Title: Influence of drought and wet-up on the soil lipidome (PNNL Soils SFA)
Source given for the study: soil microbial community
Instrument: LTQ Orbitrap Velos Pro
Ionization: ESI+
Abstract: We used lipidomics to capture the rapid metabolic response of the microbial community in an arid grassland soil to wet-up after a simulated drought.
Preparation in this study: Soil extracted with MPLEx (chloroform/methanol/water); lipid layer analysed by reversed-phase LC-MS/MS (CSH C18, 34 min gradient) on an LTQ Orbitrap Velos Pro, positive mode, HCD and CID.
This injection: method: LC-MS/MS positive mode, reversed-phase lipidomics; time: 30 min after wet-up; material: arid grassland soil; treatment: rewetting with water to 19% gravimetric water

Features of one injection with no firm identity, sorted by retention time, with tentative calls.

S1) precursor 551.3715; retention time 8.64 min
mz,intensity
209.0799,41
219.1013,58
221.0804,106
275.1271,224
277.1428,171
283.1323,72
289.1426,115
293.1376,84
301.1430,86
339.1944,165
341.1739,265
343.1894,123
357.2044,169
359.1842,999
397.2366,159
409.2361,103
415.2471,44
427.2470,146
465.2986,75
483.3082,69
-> C35H51O5+; most likely C35H50O5 as [M+H]+. No structure assigned. Confidence 0.74.
Peaks: 209.0799 C11H13O4+ | 219.1013 C13H15O3+ | 221.0804 C12H13O4+ | 275.1271 C16H19O4+ | 277.1428 C16H21O4+ | 283.1323 C18H19O3+ | 289.1426 C17H21O4+ | 293.1376 C16H21O5+ | 301.1430 C18H21O4+ | 339.1944 C22H27O3+ | 341.1739 C21H25O4+ | 343.1894 C21H27O4+ | 357.2044 C22H29O4+ | 359.1842 C21H27O5+ | 397.2366 C25H33O4+ | 409.2361 C26H33O4+ | 415.2471 C25H35O5+ | 427.2470 C26H35O5+ | 465.2986 C30H41O4+ (loss of C5H10O) | 483.3082 C30H43O5+ (loss of C5H8)

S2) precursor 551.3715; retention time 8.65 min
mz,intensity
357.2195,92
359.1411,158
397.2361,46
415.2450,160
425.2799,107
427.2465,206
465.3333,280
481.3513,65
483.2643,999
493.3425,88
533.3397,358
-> Best ion formula, uncertain: C35H51O5+. A better scan would help confirm this. Much of the strong signal is not assigned to this ion.

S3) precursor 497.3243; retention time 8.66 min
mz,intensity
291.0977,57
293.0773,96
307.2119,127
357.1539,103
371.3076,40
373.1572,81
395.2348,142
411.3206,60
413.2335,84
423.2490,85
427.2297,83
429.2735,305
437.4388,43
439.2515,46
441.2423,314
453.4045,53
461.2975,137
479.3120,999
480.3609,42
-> The ion is C31H45O5+. A better scan would help confirm this. Confidence 0.96.
Peaks: 395.2348 C29H31O+ | 479.3120 C31H43O4+ (loss of H2O)

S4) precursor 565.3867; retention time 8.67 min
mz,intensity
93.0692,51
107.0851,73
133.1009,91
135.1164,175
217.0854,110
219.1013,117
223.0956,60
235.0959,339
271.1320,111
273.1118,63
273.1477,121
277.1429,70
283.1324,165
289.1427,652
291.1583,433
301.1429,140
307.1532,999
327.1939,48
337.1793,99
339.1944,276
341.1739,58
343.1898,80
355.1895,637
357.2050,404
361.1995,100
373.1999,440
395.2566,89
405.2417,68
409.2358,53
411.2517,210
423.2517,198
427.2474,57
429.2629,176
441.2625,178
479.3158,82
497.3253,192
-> Best ion formula, uncertain: C36H53O5+. Likely class: Prenol lipids. Confidence 0.88.
Peaks: 93.0692 C7H9+ | 107.0851 C8H11+ | 133.1009 C10H13+ | 135.1164 C10H15+ | 217.0854 C13H13O3+ | 219.1013 C13H15O3+ | 223.0956 C12H15O4+ | 235.0959 C13H15O4+ | 271.1320 C17H19O3+ | 273.1118 C16H17O4+ | 273.1477 C17H21O3+ | 277.1429 C16H21O4+ | 283.1324 C18H19O3+ | 289.1427 C17H21O4+ | 291.1583 C17H23O4+ | 301.1429 C18H21O4+ | 307.1532 C17H23O5+ | 327.1939 C21H27O3+ | 337.1793 C22H25O3+ | 339.1944 C22H27O3+ | 341.1739 C21H25O4+ | 343.1898 C21H27O4+ | 355.1895 C22H27O4+ | 357.2050 C22H29O4+ | 361.1995 C21H29O5+ | 373.1999 C22H29O5+ | 395.2566 C26H35O3+ | 405.2417 C27H33O3+ | 409.2358 C26H33O4+ | 411.2517 C26H35O4+ | 423.2517 C27H35O4+ | 427.2474 C26H35O5+ | 429.2629 C26H37O5+ | 441.2625 C27H37O5+ | 479.3158 C31H43O4+ (loss of C5H10O) | 497.3253 C31H45O5+ (loss of C5H8)

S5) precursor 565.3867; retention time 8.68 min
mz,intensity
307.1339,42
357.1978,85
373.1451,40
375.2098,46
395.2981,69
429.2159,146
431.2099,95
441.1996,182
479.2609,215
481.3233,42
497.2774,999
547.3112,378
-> Best ion formula, uncertain: C36H53O5+. A better scan would help confirm this. Much of the strong signal is not assigned to this ion.

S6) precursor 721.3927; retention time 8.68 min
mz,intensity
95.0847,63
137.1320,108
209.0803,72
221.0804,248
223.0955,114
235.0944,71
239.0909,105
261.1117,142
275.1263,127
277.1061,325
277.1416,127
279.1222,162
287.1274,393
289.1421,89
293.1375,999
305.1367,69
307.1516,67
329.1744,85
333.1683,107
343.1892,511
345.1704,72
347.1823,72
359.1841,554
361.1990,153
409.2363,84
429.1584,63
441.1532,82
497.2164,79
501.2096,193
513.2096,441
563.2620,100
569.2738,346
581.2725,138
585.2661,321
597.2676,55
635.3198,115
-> Best ion formula, uncertain: C43H53N4O6+. A better scan would help confirm this. Confidence 0.74.
Peaks: 95.0847 C7H11+ | 137.1320 C10H17+ | 209.0803 C11H13O4+ | 223.0955 C12H15O4+ | 275.1263 C16H19O4+ | 277.1416 C16H21O4+ | 289.1421 C17H21O4+ | 305.1367 C17H21O5+ | 345.1704 C21H21N4O+ | 361.1990 C21H29O5+ | 429.1584 C29H21N2O2+ | 441.1532 C25H21N4O4+ | 497.2164 C29H29N4O4+ | 501.2096 C28H29N4O5+ | 513.2096 C29H29N4O5+ | 563.2620 C34H35N4O4+ | 569.2738 C33H37N4O5+ | 581.2725 C34H37N4O5+ | 585.2661 C33H37N4O6+ | 597.2676 C34H37N4O6+ | 635.3198 C38H43N4O5+ (loss of C5H10O)

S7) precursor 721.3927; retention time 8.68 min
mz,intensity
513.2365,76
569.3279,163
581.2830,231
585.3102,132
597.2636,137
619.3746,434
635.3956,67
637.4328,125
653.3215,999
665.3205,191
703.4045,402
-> Best ion formula, uncertain: C43H53N4O6+. Confidence 0.62.
Peaks: 513.2365 C31H33N2O5+ | 569.3279 C38H41N4O+ | 585.3102 C39H41N2O3+ | 635.3956 C40H51N4O3+ (loss of C3H2O3) | 653.3215 C42H43N3O4+•

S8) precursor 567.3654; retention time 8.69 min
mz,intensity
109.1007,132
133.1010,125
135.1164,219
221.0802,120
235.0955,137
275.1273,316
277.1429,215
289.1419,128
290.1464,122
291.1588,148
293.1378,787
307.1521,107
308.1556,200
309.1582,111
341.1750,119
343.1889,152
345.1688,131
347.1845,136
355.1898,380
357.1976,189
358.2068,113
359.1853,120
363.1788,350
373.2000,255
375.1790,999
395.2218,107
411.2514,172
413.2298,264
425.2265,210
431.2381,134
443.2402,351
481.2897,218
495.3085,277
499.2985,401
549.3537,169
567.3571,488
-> C35H51O6+; most likely C35H50O6 as [M+H]+. No structure assigned. Confidence 0.85.
Peaks: 109.1007 C8H13+ | 133.1010 C10H13+ | 135.1164 C10H15+ | 221.0802 C12H13O4+ | 235.0955 C13H15O4+ | 275.1273 C16H19O4+ | 277.1429 C16H21O4+ | 289.1419 C17H21O4+ | 291.1588 C17H23O4+ | 293.1378 C16H21O5+ | 307.1521 C17H23O5+ | 308.1556 C24H20+• | 341.1750 C21H25O4+ | 343.1889 C21H27O4+ | 345.1688 C20H25O5+ | 347.1845 C20H27O5+ | 355.1898 C22H27O4+ | 359.1853 C21H27O5+ | 363.1788 C20H27O6+ | 373.2000 C22H29O5+ | 375.1790 C21H27O6+ | 395.2218 C25H31O4+ | 411.2514 C26H35O4+ | 413.2298 C25H33O5+ | 443.2402 C26H35O6+ | 495.3085 C31H43O5+ (loss of C4H8O) | 549.3537 C35H49O5+ (loss of H2O)

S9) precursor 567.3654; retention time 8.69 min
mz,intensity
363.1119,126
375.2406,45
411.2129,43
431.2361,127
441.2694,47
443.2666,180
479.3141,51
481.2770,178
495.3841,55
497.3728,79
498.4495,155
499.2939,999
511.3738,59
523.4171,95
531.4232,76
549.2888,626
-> Best ion formula, uncertain: C35H51O6+. A better scan would help confirm this. Much of the strong signal is not assigned to this ion.

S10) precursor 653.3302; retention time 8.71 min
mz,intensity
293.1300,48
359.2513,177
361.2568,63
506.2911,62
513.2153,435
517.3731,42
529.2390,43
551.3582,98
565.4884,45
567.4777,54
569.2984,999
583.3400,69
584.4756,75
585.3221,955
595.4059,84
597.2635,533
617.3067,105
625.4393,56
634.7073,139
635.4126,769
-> Best ion formula, uncertain: C33H50N4NaO6S+. A better scan would help confirm this.

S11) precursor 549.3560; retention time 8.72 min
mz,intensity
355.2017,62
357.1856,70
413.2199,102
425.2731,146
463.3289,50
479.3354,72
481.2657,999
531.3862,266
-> Best ion formula, uncertain: C36H45N4O+. A better scan would help confirm this. Much of the strong signal is not assigned to this ion.

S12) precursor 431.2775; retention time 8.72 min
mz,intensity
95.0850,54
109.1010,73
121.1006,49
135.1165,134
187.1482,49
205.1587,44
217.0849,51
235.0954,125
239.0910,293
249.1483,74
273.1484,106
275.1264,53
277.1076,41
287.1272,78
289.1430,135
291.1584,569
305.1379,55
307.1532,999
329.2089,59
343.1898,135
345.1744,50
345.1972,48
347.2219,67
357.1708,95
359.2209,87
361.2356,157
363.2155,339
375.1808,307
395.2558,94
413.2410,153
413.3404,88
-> Mass differences fit C5H8 to 363.2155. Ranked ion formulas (unconfirmed): C26H39O5+ (score 0.71, explains 81%). Under C26H39O5+: assigned ions: 395.2558 C26H35O3+, 363.2155 C21H31O5+, 361.2356 C22H33O4+, 359.2209 C22H31O4+, 347.2219 C21H31O4+, 343.1898 C21H27O4+, 329.2089 C21H29O3+, 307.1532 C17H23O5+, 305.1379 C17H21O5+, 291.1584 C17H23O4+, 289.1430 C17H21O4+, 287.1272 C17H19O4+, 277.1076 C15H17O5+, 275.1264 C16H19O4+, 273.1484 C17H21O3+, 249.1483 C15H21O3+, 239.0910 C12H15O5+, 235.0954 C13H15O4+, 217.0849 C13H13O3+, 205.1587 C14H21O+, 187.1482 C14H19+, 135.1165 C10H15+, 121.1006 C9H13+, 109.1010 C8H13+, 95.0850 C7H11+.

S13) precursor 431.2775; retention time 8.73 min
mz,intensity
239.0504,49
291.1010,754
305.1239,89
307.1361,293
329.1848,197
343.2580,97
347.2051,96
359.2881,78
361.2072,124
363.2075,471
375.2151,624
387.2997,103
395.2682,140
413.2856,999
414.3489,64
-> The ion is C26H39O5+. A better scan would help confirm this. Much of the strong signal is not assigned to this ion.

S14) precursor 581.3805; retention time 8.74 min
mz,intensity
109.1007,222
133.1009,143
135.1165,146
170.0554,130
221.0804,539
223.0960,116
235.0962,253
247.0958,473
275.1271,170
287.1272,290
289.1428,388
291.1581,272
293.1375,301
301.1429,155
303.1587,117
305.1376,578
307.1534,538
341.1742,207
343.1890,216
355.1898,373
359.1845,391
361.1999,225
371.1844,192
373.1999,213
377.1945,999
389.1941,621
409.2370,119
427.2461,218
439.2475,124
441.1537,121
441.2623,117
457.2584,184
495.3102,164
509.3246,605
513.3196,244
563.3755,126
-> Best ion formula, uncertain: C36H53O6+. Confidence 0.88.
Peaks: 109.1007 C8H13+ | 133.1009 C10H13+ | 135.1165 C10H15+ | 221.0804 C12H13O4+ | 223.0960 C12H15O4+ | 235.0962 C13H15O4+ | 247.0958 C14H15O4+ | 275.1271 C16H19O4+ | 287.1272 C17H19O4+ | 289.1428 C17H21O4+ | 291.1581 C17H23O4+ | 293.1375 C16H21O5+ | 301.1429 C18H21O4+ | 303.1587 C18H23O4+ | 305.1376 C17H21O5+ | 307.1534 C17H23O5+ | 341.1742 C21H25O4+ | 343.1890 C21H27O4+ | 355.1898 C22H27O4+ | 359.1845 C21H27O5+ | 361.1999 C21H29O5+ | 371.1844 C22H27O5+ | 373.1999 C22H29O5+ | 377.1945 C21H29O6+ | 389.1941 C22H29O6+ | 409.2370 C26H33O4+ | 427.2461 C26H35O5+ | 439.2475 C27H35O5+ | 441.2623 C27H37O5+ | 457.2584 C27H37O6+ | 495.3102 C31H43O5+ (loss of C5H10O) | 509.3246 C32H45O5+ (loss of C4H8O) | 513.3196 C31H45O6+ (loss of C5H8)

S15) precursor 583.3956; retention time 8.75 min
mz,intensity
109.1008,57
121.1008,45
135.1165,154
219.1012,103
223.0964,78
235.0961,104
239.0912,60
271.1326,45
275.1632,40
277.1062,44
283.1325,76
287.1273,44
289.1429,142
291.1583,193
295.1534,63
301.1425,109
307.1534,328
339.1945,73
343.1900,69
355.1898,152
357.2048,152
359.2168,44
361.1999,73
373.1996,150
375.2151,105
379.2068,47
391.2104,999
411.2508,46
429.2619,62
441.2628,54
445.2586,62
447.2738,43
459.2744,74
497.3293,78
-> C36H55O6+; most likely C36H54O6 as [M+H]+. No structure assigned. Confidence 0.89.
Peaks: 109.1008 C8H13+ | 121.1008 C9H13+ | 135.1165 C10H15+ | 219.1012 C13H15O3+ | 223.0964 C12H15O4+ | 235.0961 C13H15O4+ | 239.0912 C12H15O5+ | 271.1326 C17H19O3+ | 275.1632 C17H23O3+ | 277.1062 C15H17O5+ | 283.1325 C18H19O3+ | 287.1273 C17H19O4+ | 289.1429 C17H21O4+ | 291.1583 C17H23O4+ | 295.1534 C16H23O5+ | 301.1425 C18H21O4+ | 307.1534 C17H23O5+ | 339.1945 C22H27O3+ | 343.1900 C21H27O4+ | 355.1898 C22H27O4+ | 357.2048 C22H29O4+ | 361.1999 C21H29O5+ | 373.1996 C22H29O5+ | 375.2151 C22H31O5+ | 391.2104 C22H31O6+ | 411.2508 C26H35O4+ | 429.2619 C26H37O5+ | 441.2628 C27H37O5+ | 445.2586 C26H37O6+ | 447.2738 C26H39O6+ | 459.2744 C27H39O6+
